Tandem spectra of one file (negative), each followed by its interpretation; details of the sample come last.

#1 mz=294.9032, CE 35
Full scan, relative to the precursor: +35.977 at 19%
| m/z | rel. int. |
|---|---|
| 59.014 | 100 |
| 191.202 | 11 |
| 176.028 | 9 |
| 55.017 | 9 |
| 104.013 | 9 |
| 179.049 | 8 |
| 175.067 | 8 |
Probably not a sample metabolite as such: salt cluster ion, C4H6O8ClK2-. This scan alone may not settle the call. It comes off at 9.7 min.

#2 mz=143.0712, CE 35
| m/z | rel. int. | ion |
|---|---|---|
| 59.014 | 100 | C2H3O2- loss of C5H8O |
| 80.916 | 6 |  |
| 61.018 | 3 |  |
| 99.006 | 3 |  |
| 61.988 | 2 |  |
| 60.993 | 2 |  |
| 126.133 | 2 |  |
| 130.036 | 2 |  |
Likely formula C7H12O3 ([M-H]-, ion C7H11O3-). The spectrum may be mixed. It comes off at 9.7 min.

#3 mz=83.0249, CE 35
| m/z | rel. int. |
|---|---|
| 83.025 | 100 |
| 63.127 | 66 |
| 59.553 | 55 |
Tentative composition C3H3N2O-. This scan alone may not settle the call. Some main peaks are unassigned, so the spectrum may be mixed. It comes off at 9.7 min.

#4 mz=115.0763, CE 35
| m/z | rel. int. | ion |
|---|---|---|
| 71.050 | 100 | C4H7O- loss of C2H4O |
| 56.005 | 71 |  |
| 59.013 | 70 | C2H3O2- loss of C4H8 |
| 97.866 | 57 |  |
Tentative composition C6H11O2-. The spectrum may be mixed. It comes off at 9.7 min.

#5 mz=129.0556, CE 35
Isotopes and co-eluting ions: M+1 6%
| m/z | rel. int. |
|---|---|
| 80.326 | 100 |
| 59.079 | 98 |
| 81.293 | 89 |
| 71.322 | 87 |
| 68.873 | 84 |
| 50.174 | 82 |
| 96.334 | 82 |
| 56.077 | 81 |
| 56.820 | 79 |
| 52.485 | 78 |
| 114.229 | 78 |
Tentative composition C6H9O3-. This scan alone may not settle the call. Some main peaks are unassigned, so the spectrum may be mixed. It comes off at 9.7 min.

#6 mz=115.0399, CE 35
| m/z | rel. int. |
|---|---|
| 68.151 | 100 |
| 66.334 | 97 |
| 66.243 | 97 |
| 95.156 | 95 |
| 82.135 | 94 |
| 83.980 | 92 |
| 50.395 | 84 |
The ion is C5H7O3-. This scan alone may not settle the call. Some main peaks are unassigned, so the spectrum may be mixed. The spectrum may be mixed. It comes off at 9.7 min.

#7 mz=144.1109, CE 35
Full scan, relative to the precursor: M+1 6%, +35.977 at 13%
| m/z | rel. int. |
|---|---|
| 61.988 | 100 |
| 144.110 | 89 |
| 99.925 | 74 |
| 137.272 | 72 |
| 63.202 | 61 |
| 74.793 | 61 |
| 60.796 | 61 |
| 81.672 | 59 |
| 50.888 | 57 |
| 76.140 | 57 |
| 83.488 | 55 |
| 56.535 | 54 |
Tentative composition C8H15O2-. What was isolated is the M+1 isotope of that ion. It comes off at 9.7 min.

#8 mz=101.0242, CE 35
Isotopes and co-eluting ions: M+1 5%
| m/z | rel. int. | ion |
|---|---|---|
| 59.013 | 100 | C2H3O2- loss of C2H2O |
| 52.952 | 30 |  |
| 84.525 | 29 |  |
Likely formula C4H6O3 ([M-H]-, ion C4H5O3-). This scan alone may not settle the call. It comes off at 9.8 min.
Chance of each structure for C4H6O3 [M-H]-: Acetic anhydride, CC(=O)OC(C)=O, p=0.22; not listed, p=0.78

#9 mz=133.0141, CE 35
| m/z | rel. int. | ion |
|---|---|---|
| 59.013 | 100 | C2H3O2- loss of C2H2O3 |
| 115.003 | 27 | C4H3O4- loss of H2O |
| 71.014 | 26 | C3H3O2- loss of CH2O3 |
| 107.150 | 13 |  |
| 69.468 | 12 |  |
| 55.628 | 12 |  |
| 74.143 | 12 |  |
| 79.161 | 12 |  |
| 115.574 | 11 |  |
| 74.165 | 11 |  |
| 55.819 | 11 |  |
| 58.613 | 11 |  |
| 58.682 | 11 |  |
| 66.359 | 11 |  |
| 64.312 | 11 |  |
The ion is C4H5O5-. The spectrum may be mixed. It comes off at 9.8 min.

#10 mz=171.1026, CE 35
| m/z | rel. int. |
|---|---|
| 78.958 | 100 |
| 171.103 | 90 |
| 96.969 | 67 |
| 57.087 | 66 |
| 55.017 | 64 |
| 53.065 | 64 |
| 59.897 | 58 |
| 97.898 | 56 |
Tentative composition C9H15O3-. This scan alone may not settle the call. Some main peaks are unassigned, so the spectrum may be mixed. The spectrum may be mixed. It comes off at 9.8 min.

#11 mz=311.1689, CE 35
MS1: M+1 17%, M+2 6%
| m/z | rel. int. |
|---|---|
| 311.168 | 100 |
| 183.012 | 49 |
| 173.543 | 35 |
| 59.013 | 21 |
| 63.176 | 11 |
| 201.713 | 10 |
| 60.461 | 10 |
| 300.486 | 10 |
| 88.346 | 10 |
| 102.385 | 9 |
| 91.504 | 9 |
Tentative composition C17H27O3S-. This scan alone may not settle the call. It comes off at 9.8 min.

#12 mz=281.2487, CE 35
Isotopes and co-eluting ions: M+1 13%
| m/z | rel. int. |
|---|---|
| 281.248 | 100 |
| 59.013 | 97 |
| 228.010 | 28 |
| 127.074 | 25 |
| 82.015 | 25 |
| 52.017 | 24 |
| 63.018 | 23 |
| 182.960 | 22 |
Tentative composition C18H33O2-. It comes off at 9.8 min.

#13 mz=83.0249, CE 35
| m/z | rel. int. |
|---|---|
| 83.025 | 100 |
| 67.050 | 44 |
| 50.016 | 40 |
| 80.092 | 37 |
Tentative composition C3H3N2O-. This scan alone may not settle the call. Some main peaks are unassigned, so the spectrum may be mixed. It comes off at 9.8 min.

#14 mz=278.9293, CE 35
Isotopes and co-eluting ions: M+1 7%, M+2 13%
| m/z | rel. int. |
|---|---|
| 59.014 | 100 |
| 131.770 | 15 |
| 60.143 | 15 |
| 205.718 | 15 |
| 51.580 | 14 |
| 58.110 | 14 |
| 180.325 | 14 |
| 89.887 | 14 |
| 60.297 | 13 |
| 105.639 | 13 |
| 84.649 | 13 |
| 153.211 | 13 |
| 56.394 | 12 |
Probably not a sample metabolite as such: salt cluster ion, C4H6O8ClNaK-. This scan alone may not settle the call. It comes off at 9.8 min.

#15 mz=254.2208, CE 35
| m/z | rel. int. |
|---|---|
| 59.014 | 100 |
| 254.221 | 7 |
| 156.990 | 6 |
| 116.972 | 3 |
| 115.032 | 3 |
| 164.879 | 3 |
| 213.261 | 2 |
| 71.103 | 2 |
Tentative composition C16H29O2-. What was isolated is the M+1 isotope of that ion. The spectrum may be mixed. It comes off at 9.8 min.

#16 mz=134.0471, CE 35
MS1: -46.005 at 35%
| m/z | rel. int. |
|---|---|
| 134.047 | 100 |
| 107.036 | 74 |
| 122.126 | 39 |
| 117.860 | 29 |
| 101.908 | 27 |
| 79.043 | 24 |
The ion is C5H4N5-. This scan alone may not settle the call. It comes off at 9.8 min.

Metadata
Source: Vibrio cholerae
Mass spectrometer: Thermo Fusion Orbitrap
Study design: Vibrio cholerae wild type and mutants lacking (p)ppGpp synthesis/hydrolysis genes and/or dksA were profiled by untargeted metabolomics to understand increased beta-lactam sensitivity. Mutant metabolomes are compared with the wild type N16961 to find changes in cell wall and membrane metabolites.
Sample metadata: material: bacterial cells; strain: N16961 background; method: hilic neg; sample source: Bacterial origin; factor: mutanat
Dataset: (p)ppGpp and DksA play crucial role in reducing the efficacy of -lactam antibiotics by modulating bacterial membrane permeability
